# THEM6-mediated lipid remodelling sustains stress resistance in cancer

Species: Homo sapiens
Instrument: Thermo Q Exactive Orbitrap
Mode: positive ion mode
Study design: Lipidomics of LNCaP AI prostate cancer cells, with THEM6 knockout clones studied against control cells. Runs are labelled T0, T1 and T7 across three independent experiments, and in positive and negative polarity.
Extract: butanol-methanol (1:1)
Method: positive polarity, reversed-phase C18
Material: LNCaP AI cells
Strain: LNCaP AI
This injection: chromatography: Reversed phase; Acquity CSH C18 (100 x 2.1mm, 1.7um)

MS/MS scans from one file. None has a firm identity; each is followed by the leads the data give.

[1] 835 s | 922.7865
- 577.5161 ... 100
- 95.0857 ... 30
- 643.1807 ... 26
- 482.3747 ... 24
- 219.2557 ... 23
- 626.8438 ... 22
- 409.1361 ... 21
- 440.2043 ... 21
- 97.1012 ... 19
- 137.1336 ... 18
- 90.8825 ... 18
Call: Best ion formula, uncertain: C59H104NO6+.

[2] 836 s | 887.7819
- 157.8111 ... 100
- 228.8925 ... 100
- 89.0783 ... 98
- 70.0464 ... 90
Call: Composition C55H103N2O6+; not identified further. Another ion of the same compound would help confirm this. Much of the strong signal is not assigned to this ion.

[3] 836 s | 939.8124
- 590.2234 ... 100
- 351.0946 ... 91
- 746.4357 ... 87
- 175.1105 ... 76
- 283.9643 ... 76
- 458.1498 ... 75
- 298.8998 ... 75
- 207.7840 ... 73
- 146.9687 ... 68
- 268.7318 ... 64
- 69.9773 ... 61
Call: Best ion formula, uncertain: C59H107N2O6+. Another ion of the same compound would help confirm this. Much of the strong signal is not assigned to this ion.

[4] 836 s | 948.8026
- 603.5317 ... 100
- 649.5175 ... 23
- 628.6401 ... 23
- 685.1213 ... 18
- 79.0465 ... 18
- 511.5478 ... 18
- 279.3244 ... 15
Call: Composition C61H106NO6+; not identified further.

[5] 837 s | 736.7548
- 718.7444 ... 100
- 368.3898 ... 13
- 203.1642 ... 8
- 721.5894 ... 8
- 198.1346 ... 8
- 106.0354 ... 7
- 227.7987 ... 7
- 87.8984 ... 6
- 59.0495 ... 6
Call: A weak lead: Cer 48:0;O2, C48H97NO3, [M+H]+. (p = 0.70).
Assigned peaks: 718.7444 = C48H96NO2+ (H2O lost); 368.3898 = C24H50NO+; 203.1642 = C11H23O3+; 59.0495 = C3H7O+

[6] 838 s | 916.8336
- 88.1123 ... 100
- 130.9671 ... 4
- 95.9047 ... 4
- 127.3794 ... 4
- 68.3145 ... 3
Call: Best ion formula, uncertain: C58H110NO6+. (p = 0.88)

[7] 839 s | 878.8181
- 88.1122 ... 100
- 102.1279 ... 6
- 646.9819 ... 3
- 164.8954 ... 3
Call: Best ion formula, uncertain: C55H108NO6+. (p = 0.83)

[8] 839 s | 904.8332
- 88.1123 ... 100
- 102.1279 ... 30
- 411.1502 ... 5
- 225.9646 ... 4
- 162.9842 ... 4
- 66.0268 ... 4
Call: Best ion formula, uncertain: C57H110NO6+. (p = 0.85)

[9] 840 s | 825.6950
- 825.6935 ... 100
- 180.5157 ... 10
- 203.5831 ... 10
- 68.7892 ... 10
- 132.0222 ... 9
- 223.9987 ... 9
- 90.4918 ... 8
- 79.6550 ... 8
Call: Composition C51H94NaO6+; not identified further. This scan alone may not settle the call.

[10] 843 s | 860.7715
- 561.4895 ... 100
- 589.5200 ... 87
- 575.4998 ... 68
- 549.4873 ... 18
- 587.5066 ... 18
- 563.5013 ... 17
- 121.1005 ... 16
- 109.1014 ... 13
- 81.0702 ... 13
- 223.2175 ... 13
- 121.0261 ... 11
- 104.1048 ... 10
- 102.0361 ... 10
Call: Best ion formula, uncertain: C54H102NO6+. This scan alone may not settle the call. (p = 0.76).
Assigned peaks: 589.5200 = C38H69O4+; 561.4895 = C36H65O4+; 549.4873 = C35H65O4+; 121.1005 = C9H13+; 109.1014 = C8H13+; 81.0702 = C6H9+

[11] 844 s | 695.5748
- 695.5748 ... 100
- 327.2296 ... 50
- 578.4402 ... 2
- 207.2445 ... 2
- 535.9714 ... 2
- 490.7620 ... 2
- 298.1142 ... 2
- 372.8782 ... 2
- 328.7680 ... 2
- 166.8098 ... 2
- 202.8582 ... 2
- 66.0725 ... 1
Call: A weak lead: CE 20:4, C47H76O2, [M+Na]+. (p = 0.51).
Assigned peaks: 695.5748 = precursor; 327.2296 = C20H32NaO2+

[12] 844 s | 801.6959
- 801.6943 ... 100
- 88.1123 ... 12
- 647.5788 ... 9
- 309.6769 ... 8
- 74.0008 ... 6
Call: Composition C49H94NaO6+; not identified further. Another ion of the same compound would help confirm this.

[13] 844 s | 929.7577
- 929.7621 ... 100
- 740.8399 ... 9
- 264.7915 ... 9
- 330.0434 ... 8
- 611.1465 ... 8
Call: Composition C59H102NaO6+; not identified further. Another ion of the same compound would help confirm this.

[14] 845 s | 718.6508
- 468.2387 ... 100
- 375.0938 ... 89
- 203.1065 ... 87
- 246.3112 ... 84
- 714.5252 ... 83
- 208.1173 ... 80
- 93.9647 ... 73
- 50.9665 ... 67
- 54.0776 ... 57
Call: Best ion formula, uncertain: C49H84NO2+. Much of the strong signal is not assigned to this ion.

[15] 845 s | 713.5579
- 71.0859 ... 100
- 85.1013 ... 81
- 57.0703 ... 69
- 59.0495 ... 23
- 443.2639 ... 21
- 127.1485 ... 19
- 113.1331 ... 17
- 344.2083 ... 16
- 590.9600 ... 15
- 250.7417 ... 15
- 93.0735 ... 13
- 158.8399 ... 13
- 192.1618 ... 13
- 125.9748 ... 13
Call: Fragments with one fitting formula: 127.1485 C9H19+, 113.1331 C8H17+, 85.1013 C6H13+, 71.0859 C5H11+, 59.0495 C3H7O+, 57.0703 C4H9+.

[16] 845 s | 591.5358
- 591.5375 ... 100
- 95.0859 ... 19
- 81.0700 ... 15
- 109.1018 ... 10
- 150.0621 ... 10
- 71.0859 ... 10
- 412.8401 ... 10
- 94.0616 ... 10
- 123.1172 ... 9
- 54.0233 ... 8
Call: Best ion formula, uncertain: C38H71O4+. (p = 0.80).
Assigned peaks: 591.5375 = precursor; 123.1172 = C9H15+; 109.1018 = C8H13+; 95.0859 = C7H11+; 81.0700 = C6H9+; 71.0859 = C5H11+
